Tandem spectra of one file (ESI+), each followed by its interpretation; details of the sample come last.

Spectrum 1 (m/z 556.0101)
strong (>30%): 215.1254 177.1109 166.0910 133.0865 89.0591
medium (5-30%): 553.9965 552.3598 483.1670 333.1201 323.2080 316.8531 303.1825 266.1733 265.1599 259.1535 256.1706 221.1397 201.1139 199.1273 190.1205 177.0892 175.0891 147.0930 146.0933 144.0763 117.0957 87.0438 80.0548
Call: By mass alone: 133.0865 C6H13O3+, 89.0591 C4H9O2+, 87.0438 C4H7O2+. Possible markers: 133.0865 (polyethylene glycol unit), 89.0591 (polyethylene glycol unit). No confident formula. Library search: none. Retention 3.9 min.

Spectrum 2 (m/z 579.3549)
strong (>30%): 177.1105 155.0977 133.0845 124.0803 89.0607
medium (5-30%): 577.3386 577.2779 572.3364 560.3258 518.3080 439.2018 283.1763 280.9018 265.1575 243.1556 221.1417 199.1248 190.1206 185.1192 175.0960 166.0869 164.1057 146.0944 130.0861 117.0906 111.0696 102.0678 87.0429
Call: Best ion formula, uncertain: C32H51O9+. This scan alone may not settle the call. Retention 3.9 min.

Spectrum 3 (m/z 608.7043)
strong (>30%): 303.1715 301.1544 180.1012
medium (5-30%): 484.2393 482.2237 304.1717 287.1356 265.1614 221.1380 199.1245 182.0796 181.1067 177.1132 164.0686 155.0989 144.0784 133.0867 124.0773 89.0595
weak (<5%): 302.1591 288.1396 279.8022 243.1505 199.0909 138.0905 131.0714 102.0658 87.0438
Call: By mass alone: 133.0867 C6H13O3+, 89.0595 C4H9O2+. Possible markers: 133.0867 (polyethylene glycol unit). No confident formula. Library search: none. Retention 4.0 min.

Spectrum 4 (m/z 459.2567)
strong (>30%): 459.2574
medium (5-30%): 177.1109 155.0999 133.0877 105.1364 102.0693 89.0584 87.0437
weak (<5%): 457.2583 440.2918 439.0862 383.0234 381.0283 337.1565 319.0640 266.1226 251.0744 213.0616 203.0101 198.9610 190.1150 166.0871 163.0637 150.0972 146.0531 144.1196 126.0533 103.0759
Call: By mass alone: 103.0759 C5H11O2+, 87.0437 C4H7O2+. No confident formula. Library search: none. Retention 4.0 min.

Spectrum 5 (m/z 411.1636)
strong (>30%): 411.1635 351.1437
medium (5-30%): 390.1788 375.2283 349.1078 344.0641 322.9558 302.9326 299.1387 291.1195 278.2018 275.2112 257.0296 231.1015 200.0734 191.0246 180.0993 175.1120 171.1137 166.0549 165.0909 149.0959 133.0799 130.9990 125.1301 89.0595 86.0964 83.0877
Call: Precursor loses C2H4O2 to 351.1437, C6H12O6 to 231.1015. By mass alone: 89.0595 C4H9O2+, 86.0964 C5H12N+. Possible markers: 89.0595 (polyethylene glycol unit), 86.0964 (leucine or isoleucine immonium). No confident formula. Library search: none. Retention 4.0 min.

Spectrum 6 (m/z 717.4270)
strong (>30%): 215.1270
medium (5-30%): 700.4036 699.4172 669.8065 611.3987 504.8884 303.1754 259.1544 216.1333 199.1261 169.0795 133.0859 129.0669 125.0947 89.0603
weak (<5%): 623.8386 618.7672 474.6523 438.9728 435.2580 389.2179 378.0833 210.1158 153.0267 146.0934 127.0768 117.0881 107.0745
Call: Best ion formula, uncertain: C33H65O16+. This scan alone may not settle the call. Estimated probability 0.75. Retention 4.0 min.
Assigned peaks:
89.0603: C4H9O2+
133.0859: C6H13O3+
215.1270: C11H19O4+
259.1544: C13H23O5+
303.1754: C22H23O+
389.2179: C19H33O8+
435.2580: C21H39O9+
611.3987: C30H59O12+
699.4172: C33H63O15+ (loss of H2O)

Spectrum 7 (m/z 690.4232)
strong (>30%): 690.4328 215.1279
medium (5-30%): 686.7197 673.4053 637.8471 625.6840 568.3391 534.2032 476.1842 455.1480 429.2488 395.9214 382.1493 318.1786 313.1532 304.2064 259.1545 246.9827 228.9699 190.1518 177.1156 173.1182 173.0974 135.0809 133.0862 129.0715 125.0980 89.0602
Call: By mass alone: 135.0809 C9H11O+, 133.0862 C6H13O3+, 89.0602 C4H9O2+. No confident formula. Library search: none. Retention 4.0 min.

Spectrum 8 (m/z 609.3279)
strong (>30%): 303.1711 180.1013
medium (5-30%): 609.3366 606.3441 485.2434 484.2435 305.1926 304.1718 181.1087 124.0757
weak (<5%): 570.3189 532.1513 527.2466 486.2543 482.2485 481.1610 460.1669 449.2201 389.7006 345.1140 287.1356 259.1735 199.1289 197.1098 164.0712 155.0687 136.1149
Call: Ion C33H45N4O7+, likely [M+H]+ of C33H44N4O7; structure open. Likely class: Tetrapyrroles and derivatives. Estimated probability 0.82. Retention 4.0 min.
Assigned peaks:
124.0757: C7H10NO+
180.1013: C10H14NO2+
181.1087: C8H13N4O+
303.1711: C17H23N2O3+
484.2435: C26H34N3O6+
485.2434: C30H33N2O4+
Ranked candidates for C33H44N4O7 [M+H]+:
CCC1=C(C)C(Cc2[nH]c(Cc3[nH]c(CC4NC(=O)C(C)=C4CCO)c(C)c3CCC(=O)O)c(CCC(=O)O)c2C)NC1=O (0.30)
CC=C1C(=O)NC(Cc2[nH]c(Cc3[nH]c(=CC4NC(=O)C(C)C4CC)c(=CO)c3CCC(=O)O)c(CCC(=O)O)c2C)C1C (0.04)
CCC1C(=O)NC(Cc2[nH]c(Cc3[nH]c(C=C4NC(=O)C(C)C4CC)c(C)c3CCC(=O)O)c(CCC(=O)O)c2C)C1=CO (0.04)
something else (0.62)

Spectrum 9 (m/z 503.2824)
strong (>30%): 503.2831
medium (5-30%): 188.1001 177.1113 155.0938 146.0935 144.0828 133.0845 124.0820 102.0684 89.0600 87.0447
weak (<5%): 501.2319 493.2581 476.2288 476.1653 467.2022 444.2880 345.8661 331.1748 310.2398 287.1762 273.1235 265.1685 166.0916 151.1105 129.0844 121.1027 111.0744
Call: Best ion formula, uncertain: C23H44NaO10+. This ion alone may not settle the call. Retention 4.0 min.

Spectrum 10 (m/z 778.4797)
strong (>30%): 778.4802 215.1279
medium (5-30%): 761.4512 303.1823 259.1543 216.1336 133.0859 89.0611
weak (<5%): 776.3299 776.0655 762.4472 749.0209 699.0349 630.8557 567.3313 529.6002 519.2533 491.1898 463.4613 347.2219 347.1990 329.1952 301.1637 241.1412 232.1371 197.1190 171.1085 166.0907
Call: Ion C35H72NO17+, likely [M+NH4]+ of C35H68O17; structure open. This scan alone may not settle the call. Estimated probability 0.90. Retention 4.0 min.
Assigned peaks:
133.0859: C6H13O3+
215.1279: C11H19O4+
259.1543: C13H23O5+
301.1637: C15H25O6+
303.1823: C18H25NO3+•
329.1952: C17H29O6+
347.2219: C21H31O4+
761.4512: C35H69O17+ (loss of NH3)
762.4472: C34H68NO17+ (loss of CH4)
778.4802: precursor
Ranked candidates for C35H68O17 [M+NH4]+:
O=C(O)CCCCCCCC(=O)OCCOCCOCCOCCOCCOCCOCCOCCOCCOCCOCCOCCOCCO (in silico) (0.18)
something else (0.82)

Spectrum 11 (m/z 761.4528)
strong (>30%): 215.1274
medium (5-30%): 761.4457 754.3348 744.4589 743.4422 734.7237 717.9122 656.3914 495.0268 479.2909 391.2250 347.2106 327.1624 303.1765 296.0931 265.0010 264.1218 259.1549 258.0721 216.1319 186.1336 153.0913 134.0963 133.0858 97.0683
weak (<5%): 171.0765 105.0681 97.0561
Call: Ion C35H69O17+, likely [M+H]+ of C35H68O17; structure open. This scan alone may not settle the call. Estimated probability 0.87. Retention 4.0 min.
Assigned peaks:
133.0858: C6H13O3+
153.0913: C9H13O2+
215.1274: C11H19O4+
259.1549: C13H23O5+
327.1624: C13H27O9+
391.2250: C26H31O3+
743.4422: C35H67O16+ (loss of H2O)
761.4457: precursor
Ranked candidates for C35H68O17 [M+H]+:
O=C(O)CCCCCCCC(=O)OCCOCCOCCOCCOCCOCCOCCOCCOCCOCCOCCOCCOCCO (in silico) (0.15)
something else (0.85)

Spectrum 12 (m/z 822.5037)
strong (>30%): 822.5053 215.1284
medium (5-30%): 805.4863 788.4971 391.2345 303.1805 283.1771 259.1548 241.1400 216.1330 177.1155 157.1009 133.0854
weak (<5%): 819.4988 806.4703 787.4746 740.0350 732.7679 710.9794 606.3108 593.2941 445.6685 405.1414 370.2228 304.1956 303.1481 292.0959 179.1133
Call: Ion C37H76NO18+, likely [M+NH4]+ of C37H72O18; structure open. This scan alone may not settle the call. Estimated probability 0.83. Retention 4.1 min.
Assigned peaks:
133.0854: C6H13O3+
157.1009: C12H13+
215.1284: C11H19O4+
259.1548: C13H23O5+
292.0959: C18H14NO3+
303.1805: C15H27O6+
370.2228: C19H32NO6+
806.4703: C36H72NO18+ (loss of CH4)
822.5053: precursor
Ranked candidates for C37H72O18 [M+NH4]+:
O=C(O)CCCCCCCC(=O)OCCOCCOCCOCCOCCOCCOCCOCCOCCOCCOCCOCCOCCOCCO (in silico) (0.16)
something else (0.84)

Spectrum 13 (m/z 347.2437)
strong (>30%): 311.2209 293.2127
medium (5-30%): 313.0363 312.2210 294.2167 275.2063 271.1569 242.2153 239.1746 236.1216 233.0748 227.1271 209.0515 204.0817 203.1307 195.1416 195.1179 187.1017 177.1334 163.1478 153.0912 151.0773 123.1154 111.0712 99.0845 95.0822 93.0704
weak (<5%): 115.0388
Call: Best ion formula, uncertain: C18H35O6+. Retention 4.1 min.

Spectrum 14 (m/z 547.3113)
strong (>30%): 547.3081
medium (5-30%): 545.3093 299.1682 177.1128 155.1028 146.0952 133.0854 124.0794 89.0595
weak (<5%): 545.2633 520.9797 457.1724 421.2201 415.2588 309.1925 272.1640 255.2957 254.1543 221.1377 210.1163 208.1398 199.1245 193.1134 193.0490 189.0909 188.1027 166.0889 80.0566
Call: Best ion formula, uncertain: C27H47O11+. Retention 4.1 min.

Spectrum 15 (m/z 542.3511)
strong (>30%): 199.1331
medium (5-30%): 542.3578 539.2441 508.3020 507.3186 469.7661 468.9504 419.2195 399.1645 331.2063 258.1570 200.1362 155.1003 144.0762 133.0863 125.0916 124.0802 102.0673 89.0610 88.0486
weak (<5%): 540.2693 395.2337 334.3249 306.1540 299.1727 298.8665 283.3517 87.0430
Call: Best ion formula, uncertain: C25H52NO11+. This scan alone may not settle the call. Estimated probability 0.79. Retention 4.1 min.
Assigned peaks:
87.0430: C4H7O2+
133.0863: C6H13O3+
199.1331: C11H19O3+
507.3186: C25H47O10+ (loss of H2O + NH3)
542.3578: precursor

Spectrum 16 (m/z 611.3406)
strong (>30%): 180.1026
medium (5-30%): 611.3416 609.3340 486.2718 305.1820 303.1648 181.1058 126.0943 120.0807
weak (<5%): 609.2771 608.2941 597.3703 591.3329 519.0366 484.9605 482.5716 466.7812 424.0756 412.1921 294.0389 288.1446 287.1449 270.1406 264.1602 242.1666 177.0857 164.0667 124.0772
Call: Best ion formula, uncertain: C33H47N4O7+. This scan alone may not settle the call. Estimated probability 0.57. Retention 4.1 min.
Assigned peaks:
120.0807: C8H10N+
180.1026: C10H14NO2+
303.1648: C12H23N4O5+
305.1820: C12H25N4O5+
611.3416: precursor

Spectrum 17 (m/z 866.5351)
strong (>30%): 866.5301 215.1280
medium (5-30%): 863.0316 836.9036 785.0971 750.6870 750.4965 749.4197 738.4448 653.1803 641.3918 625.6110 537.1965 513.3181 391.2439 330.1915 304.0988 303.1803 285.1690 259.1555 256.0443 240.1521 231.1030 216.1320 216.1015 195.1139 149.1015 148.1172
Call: Best ion formula, uncertain: C39H80NO19+. This scan alone may not settle the call. Retention 4.1 min.

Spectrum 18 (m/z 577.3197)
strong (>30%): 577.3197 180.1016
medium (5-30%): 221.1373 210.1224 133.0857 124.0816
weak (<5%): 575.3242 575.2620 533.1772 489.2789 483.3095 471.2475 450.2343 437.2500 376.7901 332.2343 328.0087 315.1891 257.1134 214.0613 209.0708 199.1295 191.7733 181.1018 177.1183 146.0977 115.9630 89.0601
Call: Best ion formula, uncertain: C28H49O12+. This scan alone may not settle the call. Retention 4.1 min.

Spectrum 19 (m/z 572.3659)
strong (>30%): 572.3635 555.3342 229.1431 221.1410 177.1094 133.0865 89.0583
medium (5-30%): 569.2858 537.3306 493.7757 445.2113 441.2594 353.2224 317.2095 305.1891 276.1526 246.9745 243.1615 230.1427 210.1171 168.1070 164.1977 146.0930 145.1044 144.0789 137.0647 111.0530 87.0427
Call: Best ion formula, uncertain: C26H54NO12+. This scan alone may not settle the call. Retention 4.1 min.

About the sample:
Species: Homo sapiens
MS platform: maXis impact HD
Preparation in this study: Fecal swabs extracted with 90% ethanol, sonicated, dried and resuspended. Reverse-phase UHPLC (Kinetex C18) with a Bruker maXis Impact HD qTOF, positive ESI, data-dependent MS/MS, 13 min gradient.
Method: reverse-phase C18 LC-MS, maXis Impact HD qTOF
Extract: 90% ethanol-water
Material: stool (fecal swab)
Title: American Gut Phase 1 - Metabolomics
